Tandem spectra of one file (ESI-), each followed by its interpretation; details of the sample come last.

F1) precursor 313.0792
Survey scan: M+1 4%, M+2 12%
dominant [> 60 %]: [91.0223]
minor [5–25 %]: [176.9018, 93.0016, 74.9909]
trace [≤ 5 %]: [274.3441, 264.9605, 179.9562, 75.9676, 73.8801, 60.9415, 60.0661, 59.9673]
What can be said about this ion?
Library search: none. Tentative formulas, best first: C11H21O6S2-, score 0.87. The first would be C11H22O6S2 as [M-H]-. If C11H21O6S2-: main product ions: 93.0016 C2H5O2S-, 91.0223 C3H7OS-, 74.9909 C2H3OS-. Retention time: 516 s. CE 40.

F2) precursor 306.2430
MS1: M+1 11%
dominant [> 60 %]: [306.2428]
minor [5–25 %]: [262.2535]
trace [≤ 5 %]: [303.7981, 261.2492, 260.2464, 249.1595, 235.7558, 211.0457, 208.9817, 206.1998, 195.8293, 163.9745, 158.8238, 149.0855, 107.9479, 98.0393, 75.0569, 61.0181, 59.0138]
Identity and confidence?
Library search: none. No formula scored well. Losses from the precursor: CO2 to 262.2535. Retention time: 602 s. CE 40.

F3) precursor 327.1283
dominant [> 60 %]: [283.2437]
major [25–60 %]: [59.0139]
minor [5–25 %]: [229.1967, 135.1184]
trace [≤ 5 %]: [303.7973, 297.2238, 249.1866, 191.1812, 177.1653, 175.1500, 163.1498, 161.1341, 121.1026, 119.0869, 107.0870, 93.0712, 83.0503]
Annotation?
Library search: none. No formula scored well. The spectrum may be mixed. Retention time: 598 s. CE 40.

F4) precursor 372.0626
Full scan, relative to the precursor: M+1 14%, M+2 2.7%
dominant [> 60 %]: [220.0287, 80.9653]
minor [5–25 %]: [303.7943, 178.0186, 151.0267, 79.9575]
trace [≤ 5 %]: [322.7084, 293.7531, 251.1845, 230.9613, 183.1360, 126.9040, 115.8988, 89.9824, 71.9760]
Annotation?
Reads as inorganic or metal-containing ion. Estimated probability 0.65. Retention time: 68 s. CE 40.

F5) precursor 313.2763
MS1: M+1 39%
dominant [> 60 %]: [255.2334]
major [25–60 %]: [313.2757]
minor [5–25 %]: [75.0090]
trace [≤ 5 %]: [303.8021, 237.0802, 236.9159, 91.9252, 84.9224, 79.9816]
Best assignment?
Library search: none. Tentative formulas, best first: C19H37O3-, score 0.39. Retention time: 599 s. CE 40.

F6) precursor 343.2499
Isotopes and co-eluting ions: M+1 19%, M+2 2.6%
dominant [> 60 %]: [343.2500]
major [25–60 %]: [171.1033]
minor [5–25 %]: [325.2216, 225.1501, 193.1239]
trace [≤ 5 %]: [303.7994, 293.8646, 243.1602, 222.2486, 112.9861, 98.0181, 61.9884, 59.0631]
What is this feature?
A weak lead: FA 19:1;O3, C19H36O5, [M-H]-. Estimated probability 0.51. Retention time: 467 s. CE 40.
Peak assignments: 343.2500 C19H35O5- precursor; 243.1602 C13H23O4-; 225.1501 C13H21O3-; 171.1033 C9H15O3-

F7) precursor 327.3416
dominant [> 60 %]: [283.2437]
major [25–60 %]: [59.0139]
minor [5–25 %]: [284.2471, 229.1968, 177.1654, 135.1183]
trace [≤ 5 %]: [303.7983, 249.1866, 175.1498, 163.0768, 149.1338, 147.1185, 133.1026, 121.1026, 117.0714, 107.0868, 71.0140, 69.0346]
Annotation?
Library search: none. No formula scored well. The spectrum may be mixed. Retention time: 598 s. CE 40.

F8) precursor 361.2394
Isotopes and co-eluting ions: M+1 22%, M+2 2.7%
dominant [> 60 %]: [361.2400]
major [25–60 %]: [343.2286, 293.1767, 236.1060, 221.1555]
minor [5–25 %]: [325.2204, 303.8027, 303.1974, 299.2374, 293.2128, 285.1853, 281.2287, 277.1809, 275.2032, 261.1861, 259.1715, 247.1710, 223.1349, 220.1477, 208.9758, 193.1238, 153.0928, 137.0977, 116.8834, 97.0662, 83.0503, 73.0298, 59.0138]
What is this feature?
Likely formula C22H34O4 ([M-H]-, ion C22H33O4-). Estimated probability 0.97. Retention time: 524 s. CE 40.
Peak assignments: 361.2400 C22H33O4- precursor; 343.2286 C22H31O3-; 303.1974 C19H27O3-; 293.2128 C18H29O3-; 293.1767 C17H25O4-; 281.2287 C21H29-; 277.1809 C17H25O3-; 275.2032 C18H27O2-; 261.1861 C17H25O2-; 259.1715 C17H23O2-; 247.1710 C16H23O2-; 236.1060 C13H16O4-•; 223.1349 C13H19O3-; 221.1555 C14H21O2-; 220.1477 C14H20O2-•; 193.1238 C12H17O2-; 153.0928 C9H13O2-; 137.0977 C9H13O-; 97.0662 C6H9O-; 83.0503 C5H7O-; 73.0298 C3H5O2-; 59.0138 C2H3O2-

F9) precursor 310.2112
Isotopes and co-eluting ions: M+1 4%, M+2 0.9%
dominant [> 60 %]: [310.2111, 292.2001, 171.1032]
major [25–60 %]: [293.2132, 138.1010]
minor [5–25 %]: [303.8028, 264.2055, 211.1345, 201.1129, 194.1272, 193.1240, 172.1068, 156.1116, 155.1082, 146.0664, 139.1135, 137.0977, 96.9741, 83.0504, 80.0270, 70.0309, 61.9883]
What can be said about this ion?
Composition C18H29O4-; not identified further. The selected precursor is its M+1 isotope peak. Retention time: 493 s. CE 40.

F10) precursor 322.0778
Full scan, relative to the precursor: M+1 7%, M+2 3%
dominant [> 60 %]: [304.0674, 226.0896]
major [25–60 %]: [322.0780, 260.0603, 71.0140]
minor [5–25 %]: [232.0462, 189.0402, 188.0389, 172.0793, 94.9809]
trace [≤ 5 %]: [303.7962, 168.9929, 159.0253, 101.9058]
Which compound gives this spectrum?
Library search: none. No formula scored well. Losses from the precursor: H2O to 304.0674. Retention time: 88 s. CE 40.

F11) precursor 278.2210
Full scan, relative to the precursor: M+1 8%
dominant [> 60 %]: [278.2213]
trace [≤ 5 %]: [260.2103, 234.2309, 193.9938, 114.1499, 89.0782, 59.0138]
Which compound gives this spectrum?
Ion formula probably C18H29O2-. The selected precursor is its M+1 isotope peak. Retention time: 590 s. CE 40.

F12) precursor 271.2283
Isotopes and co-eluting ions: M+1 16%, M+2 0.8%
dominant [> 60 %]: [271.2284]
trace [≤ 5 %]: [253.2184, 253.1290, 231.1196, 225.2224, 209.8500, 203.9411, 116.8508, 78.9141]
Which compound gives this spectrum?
Composition C16H31O3-; not identified further. Retention time: 527 s. CE 40.

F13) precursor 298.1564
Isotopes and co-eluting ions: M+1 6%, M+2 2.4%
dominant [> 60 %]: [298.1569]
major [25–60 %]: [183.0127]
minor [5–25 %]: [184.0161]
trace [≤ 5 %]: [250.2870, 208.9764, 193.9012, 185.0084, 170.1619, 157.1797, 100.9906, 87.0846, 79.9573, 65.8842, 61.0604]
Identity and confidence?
Composition C16H25O3S-; not identified further. The selected precursor is its M+1 isotope peak. Retention time: 537 s. CE 40.

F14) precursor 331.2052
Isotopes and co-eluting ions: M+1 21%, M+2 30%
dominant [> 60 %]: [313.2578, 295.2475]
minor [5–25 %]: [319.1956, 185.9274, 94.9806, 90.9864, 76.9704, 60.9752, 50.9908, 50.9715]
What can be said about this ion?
Composition C18H32ClO3-; not identified further. Another ion of the same compound would help confirm this. Retention time: 537 s. CE 40.

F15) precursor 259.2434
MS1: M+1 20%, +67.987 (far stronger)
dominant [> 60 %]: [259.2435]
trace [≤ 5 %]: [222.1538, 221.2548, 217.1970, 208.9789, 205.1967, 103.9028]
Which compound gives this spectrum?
Composition C19H31-; not identified further. May be an in-source fragment. Retention time: 602 s. CE 40.

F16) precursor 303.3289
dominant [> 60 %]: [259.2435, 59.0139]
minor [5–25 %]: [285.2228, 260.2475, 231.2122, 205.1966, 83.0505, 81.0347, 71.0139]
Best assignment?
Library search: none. No formula scored well. The spectrum may be mixed. Retention time: 602 s. CE 40.

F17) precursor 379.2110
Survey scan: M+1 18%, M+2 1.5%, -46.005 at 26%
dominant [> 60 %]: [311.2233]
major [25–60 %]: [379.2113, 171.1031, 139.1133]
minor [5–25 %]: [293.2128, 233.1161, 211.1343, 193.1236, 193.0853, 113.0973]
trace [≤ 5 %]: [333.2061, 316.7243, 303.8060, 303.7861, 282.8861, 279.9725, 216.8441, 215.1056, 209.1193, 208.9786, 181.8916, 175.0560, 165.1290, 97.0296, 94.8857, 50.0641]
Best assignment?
Ion formula probably C19H32NaO6-. Another ion of the same compound would help confirm this. Estimated probability 0.89. Retention time: 489 s. CE 40.
Peak assignments: 379.2113 C19H32NaO6- precursor; 333.2061 C18H30NaO4-; 311.2233 C18H31O4-; 293.2128 C18H29O3-; 233.1161 C12H18NaO3-; 211.1343 C12H19O3-; 193.1236 C12H17O2-; 193.0853 C9H14NaO3-; 171.1031 C9H15O3-; 139.1133 C9H15O-; 113.0973 C7H13O-

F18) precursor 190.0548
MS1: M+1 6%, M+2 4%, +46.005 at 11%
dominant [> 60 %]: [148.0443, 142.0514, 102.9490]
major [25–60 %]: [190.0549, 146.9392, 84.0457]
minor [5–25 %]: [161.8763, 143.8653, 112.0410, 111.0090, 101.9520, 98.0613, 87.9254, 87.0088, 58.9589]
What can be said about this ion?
Best structure, with high confidence: N-acetyl-dl-methionine, CSCCC(NC(C)=O)C(=O)O (C7H13NO3S, [M-H]-). Likely class: Carboxylic acids and derivatives. Estimated probability 0.99. Retention time: 143 s. CE 40.
Structure candidates for C7H13NO3S [M-H]-, most likely first: N-acetyl-dl-methionine, CSCCC(NC(C)=O)C(=O)O (0.99); other (0.01)
Peak assignments: 190.0549 C7H12NO3S- precursor; 148.0443 C5H10NO2S-; 142.0514 C6H8NO3-; 112.0410 C5H6NO2-; 111.0090 C5H3O3-; 98.0613 C5H8NO-; 87.0088 C3H3O3-; 84.0457 C4H6NO-

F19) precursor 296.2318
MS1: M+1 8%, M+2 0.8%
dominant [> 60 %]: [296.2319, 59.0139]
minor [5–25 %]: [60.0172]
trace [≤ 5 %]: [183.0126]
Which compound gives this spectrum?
A weak lead: FA 18:2;O, C18H32O3, [M-H]-. The selected precursor is its M+1 isotope peak. Estimated probability 0.56. Retention time: 565 s. CE 40.

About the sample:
Sample origin: Homo sapiens
MS platform: Thermo Q Exactive HF-X Orbitrap
Sample metadata: method: reversed phase C18, negative mode; treatment: untreated control; material: monocytes (cultured cells); chromatography: Reversed phase; ACQUITY UPLC BEH C18 (100 x 2.1mm,1.7um); sample source: Cultured cells
Study: Lactate activates trained immunity by fueling the tricarboxylic acid cycle and regulating histone lactylation
